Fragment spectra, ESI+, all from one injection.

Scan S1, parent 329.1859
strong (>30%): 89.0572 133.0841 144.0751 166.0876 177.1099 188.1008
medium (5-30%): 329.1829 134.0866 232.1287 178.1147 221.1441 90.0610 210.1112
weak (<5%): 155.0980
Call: Best ion formula, uncertain: C19H25N2O3+. This scan alone may not settle the call. Retention time: 181 s.
Peak assignments: 329.1829 precursor | 232.1287 C14H18NO2+ loss of C5H7NO | 210.1112 C11H16NO3+ loss of C8H9N

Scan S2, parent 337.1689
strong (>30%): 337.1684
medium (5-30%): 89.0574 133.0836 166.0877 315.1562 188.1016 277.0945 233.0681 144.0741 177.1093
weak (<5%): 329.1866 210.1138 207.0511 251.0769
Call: Best ion formula, uncertain: C15H26N2NaO5+. Another ion of the same compound would help confirm this. Retention time: 181 s.
Peak assignments: 337.1684 precursor | 188.1016 C10H15NNaO+ loss of C5H11NO4 | 177.1093 C8H17O4+ loss of C7H9N2NaO | 89.0574 C4H9O2+

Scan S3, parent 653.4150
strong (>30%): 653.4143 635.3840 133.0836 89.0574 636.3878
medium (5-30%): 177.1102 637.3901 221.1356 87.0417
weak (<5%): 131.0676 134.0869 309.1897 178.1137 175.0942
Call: Small ions: 89.0574 C4H9O2+, 87.0417 C4H7O2+. Formula: undetermined. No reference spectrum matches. Retention time: 181 s.

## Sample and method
Organism: Homo sapiens
MS platform: maXis
Study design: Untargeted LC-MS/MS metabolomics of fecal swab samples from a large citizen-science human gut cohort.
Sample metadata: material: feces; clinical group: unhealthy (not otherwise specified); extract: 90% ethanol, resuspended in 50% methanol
Data set: AmericanGut3K dataset
Repository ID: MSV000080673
